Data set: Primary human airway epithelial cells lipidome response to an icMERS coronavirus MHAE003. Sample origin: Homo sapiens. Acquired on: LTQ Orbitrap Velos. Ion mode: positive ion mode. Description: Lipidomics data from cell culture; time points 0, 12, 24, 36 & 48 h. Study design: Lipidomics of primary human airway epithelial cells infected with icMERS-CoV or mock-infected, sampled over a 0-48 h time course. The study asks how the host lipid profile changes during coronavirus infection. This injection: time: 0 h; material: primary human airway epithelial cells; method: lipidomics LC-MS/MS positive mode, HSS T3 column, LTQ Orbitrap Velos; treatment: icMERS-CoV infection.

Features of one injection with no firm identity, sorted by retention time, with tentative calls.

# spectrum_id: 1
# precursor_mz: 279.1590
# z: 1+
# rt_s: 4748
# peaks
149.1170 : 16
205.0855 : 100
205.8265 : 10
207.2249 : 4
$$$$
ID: C16H23O4+; most likely C16H22O4 as [M+H]+. No structure assigned.

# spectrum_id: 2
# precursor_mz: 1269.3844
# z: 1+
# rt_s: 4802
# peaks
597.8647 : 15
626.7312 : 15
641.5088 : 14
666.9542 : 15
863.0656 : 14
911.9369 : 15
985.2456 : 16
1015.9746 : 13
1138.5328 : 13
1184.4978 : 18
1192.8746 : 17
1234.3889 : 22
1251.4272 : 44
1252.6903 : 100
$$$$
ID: Tentative composition C60H69O30+.

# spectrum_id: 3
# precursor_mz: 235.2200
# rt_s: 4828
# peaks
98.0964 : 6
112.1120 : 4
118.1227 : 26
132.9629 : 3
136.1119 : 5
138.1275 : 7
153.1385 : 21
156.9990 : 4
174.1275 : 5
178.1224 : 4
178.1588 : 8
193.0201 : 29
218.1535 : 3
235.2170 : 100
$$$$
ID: Unknown.

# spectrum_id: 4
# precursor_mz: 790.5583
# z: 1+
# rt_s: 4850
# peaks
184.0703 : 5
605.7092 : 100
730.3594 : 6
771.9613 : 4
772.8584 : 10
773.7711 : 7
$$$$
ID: Tentative composition C42H81NO10P+. Some main peaks are unassigned, so the spectrum may be mixed.

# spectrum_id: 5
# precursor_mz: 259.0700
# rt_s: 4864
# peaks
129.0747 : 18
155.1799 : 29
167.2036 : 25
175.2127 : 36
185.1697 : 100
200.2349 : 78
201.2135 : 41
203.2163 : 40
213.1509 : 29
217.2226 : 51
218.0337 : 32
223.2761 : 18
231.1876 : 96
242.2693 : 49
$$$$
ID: Unknown.

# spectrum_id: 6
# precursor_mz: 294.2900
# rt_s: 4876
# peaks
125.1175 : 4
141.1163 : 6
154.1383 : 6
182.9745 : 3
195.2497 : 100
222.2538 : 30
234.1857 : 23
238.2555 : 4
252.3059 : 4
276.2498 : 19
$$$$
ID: The ion is C18H36N3+. This scan alone may not settle the call. Some main peaks are unassigned, so the spectrum may be mixed.

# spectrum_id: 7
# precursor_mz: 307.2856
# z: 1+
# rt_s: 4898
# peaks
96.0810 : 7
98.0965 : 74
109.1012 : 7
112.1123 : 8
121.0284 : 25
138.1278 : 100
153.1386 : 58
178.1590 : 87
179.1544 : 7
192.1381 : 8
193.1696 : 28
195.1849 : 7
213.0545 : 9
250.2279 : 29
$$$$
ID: [M+H]+ of C18H34N4; a weak lead is CCC1CC(=NN=C2CC(C)(C)NC(C)(C)C2)CC(C)(C)N1 or something close to it.
Candidates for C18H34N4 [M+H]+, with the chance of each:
  CC1(C)CC(=NN=C2CC(C)(C)NC(C)(C)C2)CC(C)(C)N1, p=0.22
  CCC1CC(=NN=C2CC(C)(C)NC(C)(C)C2)CC(C)(C)N1, p=0.09
  other, p=0.69

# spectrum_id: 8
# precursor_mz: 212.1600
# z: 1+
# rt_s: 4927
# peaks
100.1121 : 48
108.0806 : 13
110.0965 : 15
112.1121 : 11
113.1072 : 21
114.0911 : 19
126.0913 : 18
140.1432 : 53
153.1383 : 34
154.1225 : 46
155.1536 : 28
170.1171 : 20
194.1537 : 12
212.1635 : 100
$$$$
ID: Unassigned.

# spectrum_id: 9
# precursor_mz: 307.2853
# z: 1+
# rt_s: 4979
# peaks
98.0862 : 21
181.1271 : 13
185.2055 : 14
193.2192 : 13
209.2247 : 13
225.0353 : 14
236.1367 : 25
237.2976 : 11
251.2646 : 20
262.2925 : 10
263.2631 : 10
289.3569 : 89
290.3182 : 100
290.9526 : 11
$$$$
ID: The ion is C18H35N4+. This scan alone may not settle the call. Some main peaks are unassigned, so the spectrum may be mixed.

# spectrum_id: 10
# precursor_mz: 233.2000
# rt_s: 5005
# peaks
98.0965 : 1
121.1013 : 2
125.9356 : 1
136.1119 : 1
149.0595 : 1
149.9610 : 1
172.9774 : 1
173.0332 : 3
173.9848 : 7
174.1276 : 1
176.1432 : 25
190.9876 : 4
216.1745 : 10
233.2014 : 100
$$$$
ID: Formula candidates: C15H25N2+ (49% of fragment height). Top candidate: [M+H]+ of C15H24N2. Precursor loses NH3 to 216.1745. By mass alone: 174.1276 C12H16N+, 121.1013 C9H13+.

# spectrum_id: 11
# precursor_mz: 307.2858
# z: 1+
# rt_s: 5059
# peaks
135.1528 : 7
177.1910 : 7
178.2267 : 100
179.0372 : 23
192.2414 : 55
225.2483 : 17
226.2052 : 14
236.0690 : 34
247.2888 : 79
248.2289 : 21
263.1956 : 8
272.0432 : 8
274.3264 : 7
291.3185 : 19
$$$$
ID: The ion is C18H35N4+. This scan alone may not settle the call. Some main peaks are unassigned, so the spectrum may be mixed.

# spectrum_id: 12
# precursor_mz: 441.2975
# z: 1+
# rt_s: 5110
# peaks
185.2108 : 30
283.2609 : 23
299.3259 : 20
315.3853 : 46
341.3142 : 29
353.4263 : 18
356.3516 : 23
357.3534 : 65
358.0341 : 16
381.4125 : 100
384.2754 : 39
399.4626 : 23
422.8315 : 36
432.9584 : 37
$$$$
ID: Tentative composition C26H42NaO4+. This ion alone may not settle the call.

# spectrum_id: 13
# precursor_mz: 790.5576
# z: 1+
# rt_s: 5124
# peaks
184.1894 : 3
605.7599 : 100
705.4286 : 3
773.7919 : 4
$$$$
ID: The ion is C42H81NO10P+. This scan alone may not settle the call. Some main peaks are unassigned, so the spectrum may be mixed.

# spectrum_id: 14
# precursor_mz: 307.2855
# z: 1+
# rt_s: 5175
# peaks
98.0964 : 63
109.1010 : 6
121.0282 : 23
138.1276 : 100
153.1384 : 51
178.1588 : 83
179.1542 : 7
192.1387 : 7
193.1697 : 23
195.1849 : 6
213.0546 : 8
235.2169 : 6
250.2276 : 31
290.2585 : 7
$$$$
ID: [M+H]+ of C18H34N4; a weak lead is CCC1CC(=NN=C2CC(C)(C)NC(C)(C)C2)CC(C)(C)N1 or something close to it.
Candidates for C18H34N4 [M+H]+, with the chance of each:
  CC1(C)CC(=NN=C2CC(C)(C)NC(C)(C)C2)CC(C)(C)N1, p=0.22
  CCC1CC(=NN=C2CC(C)(C)NC(C)(C)C2)CC(C)(C)N1, p=0.09
  other, p=0.69

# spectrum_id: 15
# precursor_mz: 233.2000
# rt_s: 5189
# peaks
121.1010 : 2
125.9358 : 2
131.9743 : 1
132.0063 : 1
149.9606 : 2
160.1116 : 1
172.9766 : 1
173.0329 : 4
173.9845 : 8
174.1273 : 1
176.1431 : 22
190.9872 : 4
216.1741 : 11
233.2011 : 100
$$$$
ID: Precursor loses NH3 to 216.1741. By mass alone: 121.1010 C9H13+.
